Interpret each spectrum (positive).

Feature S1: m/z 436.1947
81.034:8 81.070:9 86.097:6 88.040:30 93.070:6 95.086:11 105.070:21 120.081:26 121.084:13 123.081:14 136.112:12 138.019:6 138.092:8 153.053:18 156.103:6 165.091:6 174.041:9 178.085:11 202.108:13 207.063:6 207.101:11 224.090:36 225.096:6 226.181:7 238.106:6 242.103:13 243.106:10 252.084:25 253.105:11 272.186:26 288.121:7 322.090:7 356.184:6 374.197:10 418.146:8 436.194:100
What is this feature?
Tentative composition C20H31NNaO8+. Confidence 0.50. Elutes at 12.7 min.
Assigned peaks: m/z 436.194 precursor | m/z 356.184 C19H27NNaO4+ loss of CH4O4 | m/z 322.090 C13H17NNaO7+ loss of C7H14O | m/z 288.121 C14H19NNaO4+ loss of C6H12O4 | m/z 272.186 C14H26NO4+ loss of C6H5NaO4 | m/z 253.105 C11H18NaO5+ loss of C9H13NO3 | m/z 252.084 C10H15NNaO5+ loss of C10H16O3 | m/z 242.103 C11H16NO5+ loss of C9H15NaO3 | m/z 238.106 C10H17NNaO4+ loss of C10H14O4 | m/z 226.181 C13H24NO2+ | m/z 224.090 C9H15NNaO4+ | m/z 207.063 C9H12NaO4+ | m/z 202.108 C9H16NO4+ | m/z 178.085 C8H13NNaO2+ | m/z 174.041 C6H8NO5+ | m/z 165.091 C10H13O2+ | m/z 156.103 C8H14NO2+ | m/z 153.053 C6H10NaO3+ | m/z 138.092 C8H12NO+ | m/z 138.019 C6H4NO3+ | m/z 136.112 C9H14N+ | m/z 123.081 C8H11O+ | m/z 120.081 C8H10N+ | m/z 105.070 C8H9+ | m/z 95.086 C7H11+ | m/z 93.070 C7H9+ | m/z 88.040 C3H6NO2+ | m/z 86.097 C5H12N+ | m/z 81.070 C6H9+ | m/z 81.034 C5H5O+

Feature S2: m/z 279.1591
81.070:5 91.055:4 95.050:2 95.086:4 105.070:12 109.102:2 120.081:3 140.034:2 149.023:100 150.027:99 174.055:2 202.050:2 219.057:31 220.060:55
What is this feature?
[M+H]+ of C16H22O4; a weak lead is Dibutyl phthalate, CCCCOC(=O)c1ccccc1C(=O)OCCCC or something close to it. Some main peaks are unassigned, so the spectrum may be mixed. Elutes at 12.7 min.

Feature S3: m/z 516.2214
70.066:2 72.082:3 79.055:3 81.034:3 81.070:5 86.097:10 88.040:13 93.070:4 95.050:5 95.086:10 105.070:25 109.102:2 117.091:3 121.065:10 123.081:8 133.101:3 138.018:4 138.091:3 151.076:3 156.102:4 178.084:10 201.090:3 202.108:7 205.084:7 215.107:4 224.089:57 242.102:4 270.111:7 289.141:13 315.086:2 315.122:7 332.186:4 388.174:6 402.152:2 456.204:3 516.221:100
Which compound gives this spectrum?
By mass alone: 156.102 C8H14NO2+, 138.091 C8H12NO+, 138.018 C6H4NO3+, 133.101 C10H13+, 123.081 C8H11O+, 121.065 C8H9O+, 105.070 C8H9+, 95.086 C7H11+, 95.050 C6H7O+, 93.070 C7H9+, 88.040 C3H6NO2+, 86.097 C5H12N+, 81.070 C6H9+, 81.034 C5H5O+. No confident formula. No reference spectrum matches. Elutes at 12.7 min.

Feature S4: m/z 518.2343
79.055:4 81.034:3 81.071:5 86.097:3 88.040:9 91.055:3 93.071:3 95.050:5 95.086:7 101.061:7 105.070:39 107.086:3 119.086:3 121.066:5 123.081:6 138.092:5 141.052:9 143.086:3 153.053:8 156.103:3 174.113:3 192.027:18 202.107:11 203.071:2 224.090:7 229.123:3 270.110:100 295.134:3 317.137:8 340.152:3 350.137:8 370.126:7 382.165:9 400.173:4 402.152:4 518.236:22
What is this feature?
By mass alone: 123.081 C8H11O+, 105.070 C8H9+, 88.040 C3H6NO2+. No confident formula. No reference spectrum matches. Elutes at 12.7 min.

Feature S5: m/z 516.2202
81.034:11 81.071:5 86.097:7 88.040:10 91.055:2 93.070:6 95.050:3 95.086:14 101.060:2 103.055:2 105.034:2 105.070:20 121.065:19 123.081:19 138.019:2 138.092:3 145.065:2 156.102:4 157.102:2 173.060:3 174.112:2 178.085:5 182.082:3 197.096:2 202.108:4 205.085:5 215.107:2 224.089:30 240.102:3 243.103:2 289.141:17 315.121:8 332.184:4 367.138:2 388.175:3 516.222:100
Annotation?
By mass alone: 157.102 C12H13+, 156.102 C8H14NO2+, 138.092 C8H12NO+, 123.081 C8H11O+, 121.065 C8H9O+, 105.070 C8H9+, 103.055 C8H7+, 101.060 C5H9O2+, 95.086 C7H11+, 95.050 C6H7O+, 93.070 C7H9+, 91.055 C7H7+, 88.040 C3H6NO2+, 86.097 C5H12N+, 81.071 C6H9+. Ranked ion formulas (unconfirmed): C25H35NNaO9+ (94% of fragment height). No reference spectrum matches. Elutes at 12.7 min.

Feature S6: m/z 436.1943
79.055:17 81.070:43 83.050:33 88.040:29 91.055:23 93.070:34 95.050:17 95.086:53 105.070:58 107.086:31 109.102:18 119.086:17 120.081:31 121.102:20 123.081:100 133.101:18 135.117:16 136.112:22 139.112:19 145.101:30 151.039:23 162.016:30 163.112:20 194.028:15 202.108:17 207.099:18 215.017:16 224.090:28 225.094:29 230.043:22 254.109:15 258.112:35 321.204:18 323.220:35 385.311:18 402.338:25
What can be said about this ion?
By mass alone: 163.112 C11H15O+, 145.101 C11H13+, 139.112 C9H15O+, 136.112 C9H14N+, 135.117 C10H15+, 133.101 C10H13+, 123.081 C8H11O+, 121.102 C9H13+, 120.081 C8H10N+, 119.086 C9H11+, 109.102 C8H13+, 107.086 C8H11+, 105.070 C8H9+, 95.086 C7H11+, 95.050 C6H7O+, 93.070 C7H9+, 91.055 C7H7+, 88.040 C3H6NO2+, 83.050 C5H7O+, 81.070 C6H9+, 79.055 C6H7+. No confident formula. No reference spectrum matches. Elutes at 12.8 min.

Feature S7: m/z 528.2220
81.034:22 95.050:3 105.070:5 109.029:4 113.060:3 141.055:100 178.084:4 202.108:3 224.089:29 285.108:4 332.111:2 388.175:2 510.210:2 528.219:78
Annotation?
By mass alone: 141.055 C7H9O3+, 105.070 C8H9+, 81.034 C5H5O+. No confident formula. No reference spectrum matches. Elutes at 12.8 min.

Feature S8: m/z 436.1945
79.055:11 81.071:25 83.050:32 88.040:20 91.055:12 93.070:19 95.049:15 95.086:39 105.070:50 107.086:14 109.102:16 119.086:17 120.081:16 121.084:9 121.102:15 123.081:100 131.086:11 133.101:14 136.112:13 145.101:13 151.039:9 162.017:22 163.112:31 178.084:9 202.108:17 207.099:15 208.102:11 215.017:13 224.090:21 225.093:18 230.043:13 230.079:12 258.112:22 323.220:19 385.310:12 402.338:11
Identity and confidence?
By mass alone: 145.101 C11H13+, 136.112 C9H14N+, 133.101 C10H13+, 131.086 C10H11+, 123.081 C8H11O+, 121.102 C9H13+, 120.081 C8H10N+, 119.086 C9H11+, 109.102 C8H13+, 107.086 C8H11+, 105.070 C8H9+, 95.086 C7H11+, 95.049 C6H7O+, 93.070 C7H9+, 91.055 C7H7+, 88.040 C3H6NO2+, 83.050 C5H7O+, 81.071 C6H9+, 79.055 C6H7+. No confident formula. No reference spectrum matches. Elutes at 12.8 min.

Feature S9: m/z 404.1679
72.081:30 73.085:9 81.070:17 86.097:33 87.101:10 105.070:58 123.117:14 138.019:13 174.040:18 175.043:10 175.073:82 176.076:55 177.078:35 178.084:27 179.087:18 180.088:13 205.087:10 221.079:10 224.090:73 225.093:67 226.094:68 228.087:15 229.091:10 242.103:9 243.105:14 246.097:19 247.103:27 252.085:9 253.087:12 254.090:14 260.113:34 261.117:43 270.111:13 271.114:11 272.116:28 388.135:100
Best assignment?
By mass alone: 123.117 C9H15+, 105.070 C8H9+, 86.097 C5H12N+, 81.070 C6H9+, 72.081 C4H10N+. No confident formula. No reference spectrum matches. Elutes at 12.8 min.

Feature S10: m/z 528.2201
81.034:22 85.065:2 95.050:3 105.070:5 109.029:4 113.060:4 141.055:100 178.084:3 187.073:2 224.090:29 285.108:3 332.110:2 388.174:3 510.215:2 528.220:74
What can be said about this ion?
By mass alone: 141.055 C7H9O3+, 81.034 C5H5O+. Ranked ion formulas (unconfirmed): C26H35NNaO9+ (93% of fragment height). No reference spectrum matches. Elutes at 12.8 min.

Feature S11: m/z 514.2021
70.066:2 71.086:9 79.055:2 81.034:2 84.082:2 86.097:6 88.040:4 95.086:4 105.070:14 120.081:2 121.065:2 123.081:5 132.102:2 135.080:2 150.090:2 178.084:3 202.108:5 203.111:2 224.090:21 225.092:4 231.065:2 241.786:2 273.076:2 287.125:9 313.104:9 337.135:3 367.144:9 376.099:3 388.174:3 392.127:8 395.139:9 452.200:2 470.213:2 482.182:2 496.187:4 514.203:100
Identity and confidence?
By mass alone: 123.081 C8H11O+, 121.065 C8H9O+, 120.081 C8H10N+, 105.070 C8H9+, 95.086 C7H11+, 88.040 C3H6NO2+, 86.097 C5H12N+, 84.082 C5H10N+, 81.034 C5H5O+, 71.086 C5H11+, 70.066 C4H8N+. No confident formula. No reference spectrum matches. Elutes at 12.8 min.

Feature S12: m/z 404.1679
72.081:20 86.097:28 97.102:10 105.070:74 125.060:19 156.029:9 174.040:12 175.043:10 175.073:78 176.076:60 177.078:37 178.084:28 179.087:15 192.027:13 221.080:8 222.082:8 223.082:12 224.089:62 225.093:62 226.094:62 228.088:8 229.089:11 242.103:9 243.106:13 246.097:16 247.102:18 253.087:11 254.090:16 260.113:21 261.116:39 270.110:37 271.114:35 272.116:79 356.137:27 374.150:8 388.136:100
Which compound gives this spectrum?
By mass alone: 156.029 C6H6NO4+, 125.060 C7H9O2+, 105.070 C8H9+, 97.102 C7H13+, 86.097 C5H12N+, 72.081 C4H10N+. No confident formula. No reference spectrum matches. Elutes at 12.8 min.

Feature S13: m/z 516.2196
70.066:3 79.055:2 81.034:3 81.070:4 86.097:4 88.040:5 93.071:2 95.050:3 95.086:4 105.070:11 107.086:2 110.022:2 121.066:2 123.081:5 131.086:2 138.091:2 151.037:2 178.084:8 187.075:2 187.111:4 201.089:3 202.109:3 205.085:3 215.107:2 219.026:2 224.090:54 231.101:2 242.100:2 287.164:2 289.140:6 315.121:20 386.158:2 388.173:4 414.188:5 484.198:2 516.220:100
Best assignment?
By mass alone: 123.081 C8H11O+, 105.070 C8H9+, 95.086 C7H11+, 95.050 C6H7O+, 88.040 C3H6NO2+, 86.097 C5H12N+, 81.070 C6H9+, 81.034 C5H5O+. No confident formula. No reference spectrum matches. Elutes at 12.9 min.

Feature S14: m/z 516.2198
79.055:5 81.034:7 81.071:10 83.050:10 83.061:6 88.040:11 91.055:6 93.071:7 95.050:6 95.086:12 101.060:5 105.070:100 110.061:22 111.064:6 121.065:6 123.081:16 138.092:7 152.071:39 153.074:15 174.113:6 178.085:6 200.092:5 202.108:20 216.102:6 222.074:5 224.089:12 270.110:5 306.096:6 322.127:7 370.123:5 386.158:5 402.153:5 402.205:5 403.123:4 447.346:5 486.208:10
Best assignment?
By mass alone: 174.113 C8H16NO3+, 152.071 C8H10NO2+, 138.092 C8H12NO+, 123.081 C8H11O+, 121.065 C8H9O+, 110.061 C6H8NO+, 105.070 C8H9+, 101.060 C5H9O2+, 95.086 C7H11+, 95.050 C6H7O+, 93.071 C7H9+, 91.055 C7H7+, 88.040 C3H6NO2+, 83.061 C4H7N2+, 83.050 C5H7O+, 81.071 C6H9+, 81.034 C5H5O+. No confident formula. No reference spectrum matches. Elutes at 12.9 min.

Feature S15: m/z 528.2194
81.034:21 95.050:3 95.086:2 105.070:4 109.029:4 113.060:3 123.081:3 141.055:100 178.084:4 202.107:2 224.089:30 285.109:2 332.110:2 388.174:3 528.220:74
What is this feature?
By mass alone: 141.055 C7H9O3+, 81.034 C5H5O+. No confident formula. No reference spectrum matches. Elutes at 12.9 min.

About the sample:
Source given for the study: Streptomyces
Mass spectrometer: Q Exactive
Study design: Streptomyces species, including clavulanic acid producers, were grown on solid media and extracted with methanol (M) or PBS. Extracts were compared by untargeted LC-MS/MS to link metabolites to biosynthetic gene clusters. Runs include overexpression and knockout strains versus wild type, several media, environmental samples, media controls and blanks.
Genotype: wild type
Extract: methanol
Dataset: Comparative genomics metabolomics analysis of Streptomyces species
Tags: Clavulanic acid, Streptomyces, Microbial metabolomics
